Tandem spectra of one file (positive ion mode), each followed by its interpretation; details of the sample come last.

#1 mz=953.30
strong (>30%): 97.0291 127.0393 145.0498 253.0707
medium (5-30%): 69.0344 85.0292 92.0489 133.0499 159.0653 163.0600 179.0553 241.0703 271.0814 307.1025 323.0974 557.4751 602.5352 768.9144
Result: By mass alone: 127.0393 C6H7O3+, 97.0291 C5H5O2+, 85.0292 C4H5O2+, 69.0344 C4H5O+. Formula: undetermined. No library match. Eluted at 5.2 min.

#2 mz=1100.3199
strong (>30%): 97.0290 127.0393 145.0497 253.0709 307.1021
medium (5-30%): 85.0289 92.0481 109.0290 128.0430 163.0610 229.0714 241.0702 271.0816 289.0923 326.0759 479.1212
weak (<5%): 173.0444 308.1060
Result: By mass alone: 127.0393 C6H7O3+, 109.0290 C6H5O2+, 97.0290 C5H5O2+, 85.0289 C4H5O2+. Formula: undetermined. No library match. Eluted at 4.6 min.

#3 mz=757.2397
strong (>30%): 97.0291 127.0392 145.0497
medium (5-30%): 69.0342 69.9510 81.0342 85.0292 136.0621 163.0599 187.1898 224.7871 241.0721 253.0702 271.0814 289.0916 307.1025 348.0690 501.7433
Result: By mass alone: 136.0621 C5H6N5+, 127.0392 C6H7O3+, 97.0291 C5H5O2+, 85.0292 C4H5O2+, 81.0342 C5H5O+, 69.0342 C4H5O+. Formula: undetermined. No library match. Eluted at 4.6 min.

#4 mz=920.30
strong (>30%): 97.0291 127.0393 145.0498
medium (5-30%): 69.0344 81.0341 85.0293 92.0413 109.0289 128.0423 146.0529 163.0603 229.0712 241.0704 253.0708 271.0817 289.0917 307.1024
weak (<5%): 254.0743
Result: By mass alone: 127.0393 C6H7O3+, 109.0289 C6H5O2+, 97.0291 C5H5O2+, 85.0293 C4H5O2+, 81.0341 C5H5O+, 69.0344 C4H5O+. Formula: undetermined. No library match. Eluted at 5.2 min.

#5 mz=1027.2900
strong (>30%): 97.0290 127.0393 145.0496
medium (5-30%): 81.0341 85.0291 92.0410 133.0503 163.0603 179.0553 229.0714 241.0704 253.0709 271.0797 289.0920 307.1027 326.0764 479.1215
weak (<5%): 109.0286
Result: By mass alone: 127.0393 C6H7O3+, 97.0290 C5H5O2+, 85.0291 C4H5O2+, 81.0341 C5H5O+. Formula: undetermined. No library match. Eluted at 4.9 min.

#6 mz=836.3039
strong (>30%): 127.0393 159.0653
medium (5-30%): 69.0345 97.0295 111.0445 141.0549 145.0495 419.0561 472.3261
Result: By mass alone: 141.0549 C7H9O3+, 127.0393 C6H7O3+, 111.0445 C6H7O2+. Formula: undetermined. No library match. Eluted at 5.1 min.

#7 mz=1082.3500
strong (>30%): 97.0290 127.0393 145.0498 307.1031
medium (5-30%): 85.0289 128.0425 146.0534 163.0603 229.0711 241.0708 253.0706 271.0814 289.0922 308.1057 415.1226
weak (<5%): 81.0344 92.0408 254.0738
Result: By mass alone: 127.0393 C6H7O3+, 97.0290 C5H5O2+, 85.0289 C4H5O2+. Formula: undetermined. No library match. Eluted at 5.1 min.

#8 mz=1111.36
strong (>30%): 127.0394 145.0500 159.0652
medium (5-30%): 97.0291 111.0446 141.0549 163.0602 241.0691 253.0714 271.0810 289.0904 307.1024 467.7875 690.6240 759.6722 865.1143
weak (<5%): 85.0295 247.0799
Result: By mass alone: 145.0500 C6H9O4+, 141.0549 C7H9O3+, 127.0394 C6H7O3+, 111.0446 C6H7O2+, 97.0291 C5H5O2+. Formula: undetermined. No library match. Eluted at 4.6 min.

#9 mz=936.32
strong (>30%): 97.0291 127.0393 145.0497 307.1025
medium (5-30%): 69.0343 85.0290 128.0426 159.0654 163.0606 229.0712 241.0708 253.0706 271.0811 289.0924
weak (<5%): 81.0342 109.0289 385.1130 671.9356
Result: By mass alone: 127.0393 C6H7O3+, 97.0291 C5H5O2+, 85.0290 C4H5O2+, 69.0343 C4H5O+. Formula: undetermined. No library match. Eluted at 5.2 min.

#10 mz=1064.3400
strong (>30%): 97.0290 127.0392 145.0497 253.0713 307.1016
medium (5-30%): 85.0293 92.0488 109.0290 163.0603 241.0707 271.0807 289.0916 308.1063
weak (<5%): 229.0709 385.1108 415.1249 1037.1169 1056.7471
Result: By mass alone: 127.0392 C6H7O3+, 109.0290 C6H5O2+, 97.0290 C5H5O2+, 85.0293 C4H5O2+. Formula: undetermined. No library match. Eluted at 5.1 min.

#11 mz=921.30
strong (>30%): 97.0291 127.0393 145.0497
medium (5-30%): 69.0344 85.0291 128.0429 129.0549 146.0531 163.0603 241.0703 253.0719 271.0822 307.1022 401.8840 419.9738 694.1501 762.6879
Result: Tentative composition C36H55O27+. The selected precursor is its M+2 isotope peak. (p = 0.60). Eluted at 4.6 min.

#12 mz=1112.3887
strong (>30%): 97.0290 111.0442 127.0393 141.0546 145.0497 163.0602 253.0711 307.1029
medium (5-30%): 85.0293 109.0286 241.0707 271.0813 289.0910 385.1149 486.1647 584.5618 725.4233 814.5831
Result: By mass alone: 127.0393 C6H7O3+, 111.0442 C6H7O2+, 109.0286 C6H5O2+, 97.0290 C5H5O2+, 85.0293 C4H5O2+. Formula: undetermined. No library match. Eluted at 5.3 min.

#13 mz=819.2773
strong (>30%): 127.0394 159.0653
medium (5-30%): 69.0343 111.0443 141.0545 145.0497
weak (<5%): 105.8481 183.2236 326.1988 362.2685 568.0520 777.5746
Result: By mass alone: 127.0394 C6H7O3+, 111.0443 C6H7O2+, 69.0343 C4H5O+. Formula: undetermined. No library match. Eluted at 5.1 min.

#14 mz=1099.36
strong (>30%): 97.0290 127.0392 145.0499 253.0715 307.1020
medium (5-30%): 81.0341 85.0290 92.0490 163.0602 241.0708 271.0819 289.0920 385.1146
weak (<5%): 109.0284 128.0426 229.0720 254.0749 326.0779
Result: By mass alone: 127.0392 C6H7O3+, 97.0290 C5H5O2+, 85.0290 C4H5O2+, 81.0341 C5H5O+. Formula: undetermined. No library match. Eluted at 5.0 min.

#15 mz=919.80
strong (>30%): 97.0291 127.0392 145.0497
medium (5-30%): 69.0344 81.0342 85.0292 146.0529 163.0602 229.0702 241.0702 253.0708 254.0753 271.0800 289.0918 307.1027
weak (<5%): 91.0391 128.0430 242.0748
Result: By mass alone: 127.0392 C6H7O3+, 97.0291 C5H5O2+, 85.0292 C4H5O2+, 81.0342 C5H5O+, 69.0344 C4H5O+. Formula: undetermined. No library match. Eluted at 4.6 min.

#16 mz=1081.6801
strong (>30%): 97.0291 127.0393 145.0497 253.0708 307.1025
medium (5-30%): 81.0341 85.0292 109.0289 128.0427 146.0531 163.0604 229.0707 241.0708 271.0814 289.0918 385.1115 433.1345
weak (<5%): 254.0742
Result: By mass alone: 127.0393 C6H7O3+, 109.0289 C6H5O2+, 97.0291 C5H5O2+, 85.0292 C4H5O2+, 81.0341 C5H5O+. Formula: undetermined. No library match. Eluted at 5.0 min.

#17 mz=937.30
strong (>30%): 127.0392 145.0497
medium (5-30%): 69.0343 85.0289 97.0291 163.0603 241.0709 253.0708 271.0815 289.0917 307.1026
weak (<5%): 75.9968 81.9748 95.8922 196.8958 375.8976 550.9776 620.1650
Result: By mass alone: 127.0392 C6H7O3+, 97.0291 C5H5O2+, 85.0289 C4H5O2+, 69.0343 C4H5O+. Formula: undetermined. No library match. Eluted at 4.5 min.

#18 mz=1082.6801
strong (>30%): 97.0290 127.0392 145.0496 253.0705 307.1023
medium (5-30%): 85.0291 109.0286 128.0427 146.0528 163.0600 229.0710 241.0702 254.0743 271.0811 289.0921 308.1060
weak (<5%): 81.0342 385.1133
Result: By mass alone: 127.0392 C6H7O3+, 109.0286 C6H5O2+, 97.0290 C5H5O2+, 85.0291 C4H5O2+. Formula: undetermined. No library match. Eluted at 5.0 min.

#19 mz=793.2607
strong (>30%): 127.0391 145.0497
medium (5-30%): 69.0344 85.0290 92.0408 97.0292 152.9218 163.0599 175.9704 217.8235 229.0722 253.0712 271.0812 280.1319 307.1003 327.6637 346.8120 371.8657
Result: By mass alone: 127.0391 C6H7O3+, 97.0292 C5H5O2+, 85.0290 C4H5O2+, 69.0344 C4H5O+. Formula: undetermined. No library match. Eluted at 4.6 min.

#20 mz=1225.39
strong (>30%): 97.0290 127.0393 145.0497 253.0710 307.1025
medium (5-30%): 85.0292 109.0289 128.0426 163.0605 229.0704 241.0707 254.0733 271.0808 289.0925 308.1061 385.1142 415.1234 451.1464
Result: By mass alone: 127.0393 C6H7O3+, 109.0289 C6H5O2+, 97.0290 C5H5O2+, 85.0292 C4H5O2+. Formula: undetermined. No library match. Eluted at 5.3 min.

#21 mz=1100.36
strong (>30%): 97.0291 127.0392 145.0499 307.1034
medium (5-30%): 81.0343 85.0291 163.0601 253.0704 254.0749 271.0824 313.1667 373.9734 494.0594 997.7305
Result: By mass alone: 127.0392 C6H7O3+, 97.0291 C5H5O2+, 85.0291 C4H5O2+, 81.0343 C5H5O+. Formula: undetermined. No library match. Eluted at 5.0 min.

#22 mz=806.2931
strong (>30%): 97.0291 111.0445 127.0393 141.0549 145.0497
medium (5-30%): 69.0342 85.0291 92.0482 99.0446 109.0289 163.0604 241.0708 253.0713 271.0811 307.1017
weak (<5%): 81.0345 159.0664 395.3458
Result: By mass alone: 141.0549 C7H9O3+, 127.0393 C6H7O3+, 111.0445 C6H7O2+, 109.0289 C6H5O2+, 99.0446 C5H7O2+, 97.0291 C5H5O2+, 85.0291 C4H5O2+, 69.0342 C4H5O+. Formula: undetermined. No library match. Eluted at 5.1 min.

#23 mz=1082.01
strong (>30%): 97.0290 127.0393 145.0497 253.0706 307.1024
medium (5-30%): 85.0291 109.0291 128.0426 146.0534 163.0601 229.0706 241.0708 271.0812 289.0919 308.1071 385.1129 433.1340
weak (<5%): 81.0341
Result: By mass alone: 127.0393 C6H7O3+, 109.0291 C6H5O2+, 97.0290 C5H5O2+, 85.0291 C4H5O2+. Formula: undetermined. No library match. Eluted at 5.0 min.

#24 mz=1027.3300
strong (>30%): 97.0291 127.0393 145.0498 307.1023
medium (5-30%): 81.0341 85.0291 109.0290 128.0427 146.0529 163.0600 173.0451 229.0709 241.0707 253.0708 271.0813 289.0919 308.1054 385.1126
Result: By mass alone: 127.0393 C6H7O3+, 109.0290 C6H5O2+, 97.0291 C5H5O2+, 85.0291 C4H5O2+, 81.0341 C5H5O+. Formula: undetermined. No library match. Eluted at 5.2 min.

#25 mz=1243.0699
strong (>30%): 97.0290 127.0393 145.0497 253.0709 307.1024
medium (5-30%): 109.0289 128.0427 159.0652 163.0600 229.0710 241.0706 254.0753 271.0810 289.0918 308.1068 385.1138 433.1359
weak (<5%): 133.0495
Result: By mass alone: 127.0393 C6H7O3+, 109.0289 C6H5O2+, 97.0290 C5H5O2+. Formula: undetermined. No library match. Eluted at 5.3 min.

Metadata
Species: Nostoc punctiforme
Acquired on: Q Exactive
Preparation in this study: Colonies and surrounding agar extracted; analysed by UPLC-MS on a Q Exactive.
Sample metadata: genotype: wild type; strain: ATCC 29133 (PCC 73102)
Data set: Nostoc punctiforme ATCC 29133
